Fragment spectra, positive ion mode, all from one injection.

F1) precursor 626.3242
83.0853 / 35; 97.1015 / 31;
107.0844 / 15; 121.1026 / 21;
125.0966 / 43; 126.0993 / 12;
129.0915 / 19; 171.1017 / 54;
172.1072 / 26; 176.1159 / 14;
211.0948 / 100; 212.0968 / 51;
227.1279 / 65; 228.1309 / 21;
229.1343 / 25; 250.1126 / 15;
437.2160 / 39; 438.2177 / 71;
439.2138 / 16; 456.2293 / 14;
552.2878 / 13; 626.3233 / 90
By mass alone: 129.0915 C7H13O2+, 125.0966 C8H13O+, 97.1015 C7H13+, 83.0853 C6H11+. No formula scored well. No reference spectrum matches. RT = 7.4 min

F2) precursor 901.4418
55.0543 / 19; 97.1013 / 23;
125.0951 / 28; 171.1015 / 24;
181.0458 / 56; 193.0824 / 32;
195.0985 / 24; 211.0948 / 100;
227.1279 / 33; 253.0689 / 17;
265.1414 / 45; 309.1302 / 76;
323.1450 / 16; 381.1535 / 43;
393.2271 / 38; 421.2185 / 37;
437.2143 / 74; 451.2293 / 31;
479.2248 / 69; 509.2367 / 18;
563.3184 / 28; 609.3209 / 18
By mass alone: 97.1013 C7H13+, 55.0543 C4H7+. No formula scored well. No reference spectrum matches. RT = 7.4 min

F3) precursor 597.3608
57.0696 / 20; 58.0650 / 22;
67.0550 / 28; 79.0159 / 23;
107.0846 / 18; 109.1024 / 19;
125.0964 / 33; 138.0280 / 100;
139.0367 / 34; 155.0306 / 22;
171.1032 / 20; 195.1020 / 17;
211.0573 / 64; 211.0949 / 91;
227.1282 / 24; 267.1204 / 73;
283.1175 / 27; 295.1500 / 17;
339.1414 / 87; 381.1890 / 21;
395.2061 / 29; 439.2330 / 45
By mass alone: 109.1024 C8H13+, 67.0550 C5H7+, 58.0650 C3H8N+, 57.0696 C4H9+. No formula scored well. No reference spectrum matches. RT = 7.5 min

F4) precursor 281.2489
41.0390 / 26 = C3H5+; 43.0173 / 17 = C2H3O+;
43.0548 / 34 = C3H7+; 46.0664 / 8;
55.0181 / 8 = C3H3O+; 55.0548 / 100 = C4H7+;
57.0333 / 7 = C3H5O+; 57.0706 / 48 = C4H9+;
60.0445 / 5; 67.0545 / 22 = C5H7+;
69.0697 / 57 = C5H9+; 70.0655 / 7;
71.0862 / 8 = C5H11+; 72.0439 / 19;
79.0553 / 10 = C6H7+; 81.0699 / 33 = C6H9+;
83.0864 / 9 = C6H11+; 85.0626 / 6;
91.0535 / 8 = C7H7+; 93.0693 / 17 = C7H9+;
95.0841 / 9; 105.0679 / 6
Tentatively the lipid FA 18:2 (C18H32O2, [M+H]+). RT = 7.5 min

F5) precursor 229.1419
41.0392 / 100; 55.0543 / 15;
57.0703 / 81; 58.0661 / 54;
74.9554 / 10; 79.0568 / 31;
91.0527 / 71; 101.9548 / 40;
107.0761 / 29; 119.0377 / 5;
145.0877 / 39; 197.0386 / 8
By mass alone: 58.0661 C3H8N+, 57.0703 C4H9+, 55.0543 C4H7+. No formula scored well. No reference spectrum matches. RT = 7.7 min

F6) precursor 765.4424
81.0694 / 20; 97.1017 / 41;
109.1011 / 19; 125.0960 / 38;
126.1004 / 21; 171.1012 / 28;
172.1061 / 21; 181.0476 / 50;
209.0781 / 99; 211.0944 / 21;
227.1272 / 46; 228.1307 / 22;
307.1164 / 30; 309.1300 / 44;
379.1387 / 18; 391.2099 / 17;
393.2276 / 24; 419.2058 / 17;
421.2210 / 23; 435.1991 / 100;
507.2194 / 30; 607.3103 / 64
By mass alone: 109.1011 C8H13+, 97.1017 C7H13+, 81.0694 C6H9+. No formula scored well. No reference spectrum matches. RT = 7.8 min

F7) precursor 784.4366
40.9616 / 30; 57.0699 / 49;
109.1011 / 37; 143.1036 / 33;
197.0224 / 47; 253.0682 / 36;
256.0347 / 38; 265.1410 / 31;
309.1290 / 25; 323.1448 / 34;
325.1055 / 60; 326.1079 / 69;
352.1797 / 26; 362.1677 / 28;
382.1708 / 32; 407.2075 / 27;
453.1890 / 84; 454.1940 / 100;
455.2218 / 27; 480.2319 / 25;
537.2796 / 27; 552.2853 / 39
By mass alone: 109.1011 C8H13+, 57.0699 C4H9+. No formula scored well. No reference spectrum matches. RT = 7.9 min

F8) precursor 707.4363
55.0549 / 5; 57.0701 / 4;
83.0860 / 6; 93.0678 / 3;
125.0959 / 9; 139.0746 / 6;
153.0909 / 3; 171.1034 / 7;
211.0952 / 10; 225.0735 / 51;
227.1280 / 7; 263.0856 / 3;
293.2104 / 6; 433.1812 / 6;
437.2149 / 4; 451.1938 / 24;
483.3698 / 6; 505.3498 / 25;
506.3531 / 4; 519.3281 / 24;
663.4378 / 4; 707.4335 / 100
By mass alone: 83.0860 C6H11+, 57.0701 C4H9+, 55.0549 C4H7+. No formula scored well. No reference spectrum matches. RT = 7.9 min

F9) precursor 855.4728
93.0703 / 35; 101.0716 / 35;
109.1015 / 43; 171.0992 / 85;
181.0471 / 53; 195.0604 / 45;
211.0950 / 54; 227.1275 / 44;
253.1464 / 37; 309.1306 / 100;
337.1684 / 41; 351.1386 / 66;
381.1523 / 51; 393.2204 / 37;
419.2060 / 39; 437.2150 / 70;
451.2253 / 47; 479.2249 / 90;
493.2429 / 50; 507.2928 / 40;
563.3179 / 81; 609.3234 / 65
By mass alone: 109.1015 C8H13+, 101.0716 C4H9N2O+, 93.0703 C7H9+. No formula scored well. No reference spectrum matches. RT = 8.0 min

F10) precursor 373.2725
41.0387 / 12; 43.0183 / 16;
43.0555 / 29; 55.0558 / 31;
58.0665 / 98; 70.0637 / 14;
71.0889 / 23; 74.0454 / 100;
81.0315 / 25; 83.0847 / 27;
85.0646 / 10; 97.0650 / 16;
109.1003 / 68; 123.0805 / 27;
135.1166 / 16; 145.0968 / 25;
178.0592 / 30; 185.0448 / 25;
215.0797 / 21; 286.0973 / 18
By mass alone: 145.0968 C6H13N2O2+, 135.1166 C10H15+, 43.0183 C2H3O+, 41.0387 C3H5+. No formula scored well. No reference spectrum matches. RT = 8.0 min

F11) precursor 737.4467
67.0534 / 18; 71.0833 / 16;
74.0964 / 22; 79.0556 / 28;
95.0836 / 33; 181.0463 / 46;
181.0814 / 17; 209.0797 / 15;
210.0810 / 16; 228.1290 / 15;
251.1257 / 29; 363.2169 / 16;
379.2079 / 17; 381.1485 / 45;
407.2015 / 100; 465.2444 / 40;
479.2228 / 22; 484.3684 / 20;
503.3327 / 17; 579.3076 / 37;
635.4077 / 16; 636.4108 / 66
By mass alone: 74.0964 C4H12N+. No formula scored well. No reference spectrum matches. RT = 8.1 min

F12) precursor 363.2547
41.0394 / 10 = C3H5+; 43.0543 / 4 = C3H7+;
55.0549 / 3; 57.0705 / 100 = C4H9+;
65.0385 / 7 = C5H5+; 93.0333 / 6 = C6H5O+;
121.0275 / 11; 149.0233 / 88 = C8H5O3+
[M+H]+ of C22H34O4; a weak lead is Diheptyl phthalate, CCCCCCCOC(=O)c1ccccc1C(=O)OCCCCCCC or something close to it. Likely class: Benzene and substituted derivatives. RT = 8.1 min.
Ranked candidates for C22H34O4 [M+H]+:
Diisoheptyl phthalate, CC(C)CCCCOC(=O)c1ccccc1C(=O)OCCCCC(C)C: 0.30
Diheptyl phthalate, CCCCCCCOC(=O)c1ccccc1C(=O)OCCCCCCC: 0.13
bis(4,4-dimethylpentyl) benzene-1,2-dicarboxylate, CC(C)(C)CCCOC(=O)c1ccccc1C(=O)OCCCC(C)(C)C: 0.08
bis(2-ethylpentyl) benzene-1,2-dicarboxylate, CCCC(CC)COC(=O)c1ccccc1C(=O)OCC(CC)CCC: 0.05
bis(4-methylhexyl) benzene-1,2-dicarboxylate, CCC(C)CCCOC(=O)c1ccccc1C(=O)OCCCC(C)CC: 0.05
not listed: 0.39

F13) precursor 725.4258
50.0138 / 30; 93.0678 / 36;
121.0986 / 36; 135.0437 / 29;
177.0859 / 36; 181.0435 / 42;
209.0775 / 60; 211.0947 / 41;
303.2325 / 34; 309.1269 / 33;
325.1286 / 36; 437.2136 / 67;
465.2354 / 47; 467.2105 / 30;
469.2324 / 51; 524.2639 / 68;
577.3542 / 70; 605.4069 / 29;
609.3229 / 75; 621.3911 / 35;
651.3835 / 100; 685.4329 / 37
No formula scored well. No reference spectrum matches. RT = 8.2 min

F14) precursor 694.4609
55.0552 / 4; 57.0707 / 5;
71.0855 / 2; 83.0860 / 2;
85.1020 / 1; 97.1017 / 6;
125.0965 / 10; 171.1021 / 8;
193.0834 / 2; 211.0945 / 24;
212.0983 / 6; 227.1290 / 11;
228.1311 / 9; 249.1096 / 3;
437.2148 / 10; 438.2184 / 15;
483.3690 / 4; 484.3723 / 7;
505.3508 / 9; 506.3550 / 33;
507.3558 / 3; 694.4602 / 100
By mass alone: 97.1017 C7H13+, 83.0860 C6H11+, 71.0855 C5H11+, 57.0707 C4H9+, 55.0552 C4H7+. No formula scored well. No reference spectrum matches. RT = 8.2 min

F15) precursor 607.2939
55.0528 / 15; 85.0272 / 10;
95.0472 / 15 = C4H5N3+•; 125.0960 / 27 = C8H13O+;
153.0527 / 12 = C6H7N3O2+•; 193.0834 / 11 = C6H13N2O5+;
227.1275 / 29 = C12H19O4+; 335.1439 / 18 = C25H19O+;
400.2454 / 10 = C22H32N4O3+•; 420.2105 / 10;
437.2175 / 26 = C24H29N4O4+; 439.2074 / 18 = C33H27O+;
447.2253 / 13; 459.2493 / 12;
460.2166 / 18 = C31H28N2O2+•; 461.2303 / 26 = C27H31N3O4+•;
492.2537 / 19 = C33H34NO3+; 518.2242 / 20 = C36H28N3O+;
520.2780 / 14; 547.2714 / 100 = C34H35N4O3+;
548.2720 / 16; 607.2933 / 86 = C36H39N4O5+ precursor
Tentative composition C36H39N4O5+. RT = 8.3 min

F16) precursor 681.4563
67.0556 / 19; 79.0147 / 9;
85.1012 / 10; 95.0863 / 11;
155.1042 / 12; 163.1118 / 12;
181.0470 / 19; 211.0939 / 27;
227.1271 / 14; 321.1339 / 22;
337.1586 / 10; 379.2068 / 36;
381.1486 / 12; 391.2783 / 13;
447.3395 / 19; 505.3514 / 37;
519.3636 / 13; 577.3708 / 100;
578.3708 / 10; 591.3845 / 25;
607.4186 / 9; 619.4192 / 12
By mass alone: 95.0863 C7H11+, 85.1012 C6H13+. No formula scored well. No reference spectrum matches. RT = 8.3 min

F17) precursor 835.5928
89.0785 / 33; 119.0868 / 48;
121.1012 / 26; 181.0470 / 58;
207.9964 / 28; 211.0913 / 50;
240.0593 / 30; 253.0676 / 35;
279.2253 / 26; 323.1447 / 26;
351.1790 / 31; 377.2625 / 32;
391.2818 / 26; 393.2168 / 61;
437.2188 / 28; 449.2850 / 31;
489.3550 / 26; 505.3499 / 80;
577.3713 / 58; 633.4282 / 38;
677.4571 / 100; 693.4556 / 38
By mass alone: 121.1012 C9H13+, 119.0868 C9H11+. No formula scored well. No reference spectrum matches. RT = 9.5 min

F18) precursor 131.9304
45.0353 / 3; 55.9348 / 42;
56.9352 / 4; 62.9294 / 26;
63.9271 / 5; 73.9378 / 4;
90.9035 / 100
Reads as inorganic or metal-containing ion. RT = 9.6 min

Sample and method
This injection: method: positive ESI, C18, iterative data-dependent MS/MS, collision energy 40 eV; run type: pooled QC
Study: Apple Fruit Methanolic Extraction of Metabolites - Data Dependent LC-MSMS
